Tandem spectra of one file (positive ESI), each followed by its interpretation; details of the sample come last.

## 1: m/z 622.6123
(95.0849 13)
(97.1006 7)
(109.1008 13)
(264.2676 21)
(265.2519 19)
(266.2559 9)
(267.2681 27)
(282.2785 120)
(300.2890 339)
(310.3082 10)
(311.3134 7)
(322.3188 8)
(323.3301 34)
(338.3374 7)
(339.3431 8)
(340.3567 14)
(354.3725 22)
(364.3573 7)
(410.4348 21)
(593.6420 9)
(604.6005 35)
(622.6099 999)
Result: A weak lead: Cer 40:1;O2, C40H79NO3, [M+H]+. Retention 25.2 min.
Annotated peaks: 622.6099 C40H80NO3+ precursor | 604.6005 C40H78NO2+ (loss of H2O) | 410.4348 C27H56NO+ | 354.3725 C23H48NO+ | 340.3567 C22H46NO+ | 323.3301 C22H43O+ | 300.2890 C18H38NO2+ | 282.2785 C18H36NO+ | 267.2681 C18H35O+ | 265.2519 C18H33O+ | 264.2676 C18H34N+

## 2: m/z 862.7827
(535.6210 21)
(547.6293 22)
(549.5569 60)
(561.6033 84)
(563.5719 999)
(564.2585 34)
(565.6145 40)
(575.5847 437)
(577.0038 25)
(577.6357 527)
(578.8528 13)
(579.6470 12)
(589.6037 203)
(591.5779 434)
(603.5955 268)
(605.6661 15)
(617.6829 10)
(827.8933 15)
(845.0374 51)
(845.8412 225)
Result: Tentative composition C54H104NO6+. Retention 28.0 min.

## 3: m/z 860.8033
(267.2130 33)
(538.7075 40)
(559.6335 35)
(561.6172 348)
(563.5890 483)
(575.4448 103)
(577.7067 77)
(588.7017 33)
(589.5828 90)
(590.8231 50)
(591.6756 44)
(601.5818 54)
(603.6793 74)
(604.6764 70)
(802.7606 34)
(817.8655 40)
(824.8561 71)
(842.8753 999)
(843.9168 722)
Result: Tentative composition C55H106NO5+. This ion alone may not settle the call. Retention 28.8 min.

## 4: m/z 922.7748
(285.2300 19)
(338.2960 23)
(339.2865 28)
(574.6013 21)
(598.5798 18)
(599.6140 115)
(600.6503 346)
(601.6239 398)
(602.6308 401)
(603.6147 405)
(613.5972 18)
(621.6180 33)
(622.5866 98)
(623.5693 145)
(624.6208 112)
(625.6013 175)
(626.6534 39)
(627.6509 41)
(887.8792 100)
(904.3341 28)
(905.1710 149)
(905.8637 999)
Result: Tentative composition C59H102NO6+. The selected precursor is its M+2 isotope peak. Retention 27.0 min.

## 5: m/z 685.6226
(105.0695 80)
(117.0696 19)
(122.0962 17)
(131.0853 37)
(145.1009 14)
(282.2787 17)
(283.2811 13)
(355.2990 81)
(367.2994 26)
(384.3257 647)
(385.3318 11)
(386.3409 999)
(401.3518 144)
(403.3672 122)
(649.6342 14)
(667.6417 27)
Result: Tentative composition C44H81N2O3+. Retention 33.8 min.
Possible structures for C44H80N2O3 [M+H]+ (probability): 0.15 CCCCCCCCCCCCCCCCCC(=O)NCc1cccc(CNC(=O)CCCCCCCCCCC(O)CCCCCC)c1 | 0.04 CCCCCCCCCCCCCCCCCC(=O)NCc1ccc(CNC(=O)CCCCCCCCCCC(O)CCCCCC)cc1 (in silico) | 0.81 not listed
Annotated peaks: 403.3672 C26H47N2O+ | 401.3518 C26H45N2O+ | 386.3409 C26H44NO+ | 384.3257 C26H42NO+ | 355.2990 C25H39O+ | 105.0695 C8H9+

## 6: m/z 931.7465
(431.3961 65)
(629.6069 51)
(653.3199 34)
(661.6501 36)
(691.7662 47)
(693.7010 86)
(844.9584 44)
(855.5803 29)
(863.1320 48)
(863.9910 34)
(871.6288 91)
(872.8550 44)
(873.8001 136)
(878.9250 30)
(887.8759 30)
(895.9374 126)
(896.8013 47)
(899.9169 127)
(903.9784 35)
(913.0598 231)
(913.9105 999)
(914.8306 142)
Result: Tentative composition C59H99N2O6+. This ion alone may not settle the call. Retention 25.8 min.

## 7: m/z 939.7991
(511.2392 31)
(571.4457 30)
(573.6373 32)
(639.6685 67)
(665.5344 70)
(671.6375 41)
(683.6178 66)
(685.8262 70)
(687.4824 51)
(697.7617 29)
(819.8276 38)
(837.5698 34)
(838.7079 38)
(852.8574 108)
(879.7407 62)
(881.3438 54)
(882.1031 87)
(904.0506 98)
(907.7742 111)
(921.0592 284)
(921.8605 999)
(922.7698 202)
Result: Neutral losses: NH3 to 922.7698, CH4O to 907.7742. Retention 27.1 min.

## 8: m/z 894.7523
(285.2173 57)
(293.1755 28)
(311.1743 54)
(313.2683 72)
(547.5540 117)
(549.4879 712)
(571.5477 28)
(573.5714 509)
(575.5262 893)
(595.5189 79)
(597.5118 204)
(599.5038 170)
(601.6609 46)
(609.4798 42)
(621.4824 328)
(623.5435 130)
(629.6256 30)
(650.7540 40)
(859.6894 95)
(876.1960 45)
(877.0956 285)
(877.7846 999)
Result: The ion is C57H100NO6+. Retention 27.1 min.

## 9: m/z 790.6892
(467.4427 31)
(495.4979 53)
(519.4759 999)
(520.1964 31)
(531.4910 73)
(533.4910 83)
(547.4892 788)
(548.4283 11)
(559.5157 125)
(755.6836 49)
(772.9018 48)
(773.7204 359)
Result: Tentative composition C49H92NO6+. Retention 26.2 min.
Annotated peaks: 547.4892 C32H67O6+ | 533.4910 C35H65O3+ | 519.4759 C34H63O3+

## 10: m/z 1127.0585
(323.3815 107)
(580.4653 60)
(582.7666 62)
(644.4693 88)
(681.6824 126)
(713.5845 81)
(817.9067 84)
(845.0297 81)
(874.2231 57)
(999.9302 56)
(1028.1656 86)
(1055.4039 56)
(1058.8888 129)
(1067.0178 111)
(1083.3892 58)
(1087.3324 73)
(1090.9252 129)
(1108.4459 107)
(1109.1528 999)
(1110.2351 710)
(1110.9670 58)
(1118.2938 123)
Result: Tentative composition C73H140NO6+. This scan alone may not settle the call. Retention 30.7 min.

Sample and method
Source given for the study: soil microbial community
MS platform: LTQ Orbitrap Velos Pro
Preparation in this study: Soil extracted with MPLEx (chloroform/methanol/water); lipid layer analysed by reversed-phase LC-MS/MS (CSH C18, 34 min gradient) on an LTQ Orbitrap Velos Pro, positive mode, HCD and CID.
This injection: time: 0 min after wet-up; treatment: dry soil, no rewetting; material: arid grassland soil; method: LC-MS/MS positive mode, reversed-phase lipidomics
Study: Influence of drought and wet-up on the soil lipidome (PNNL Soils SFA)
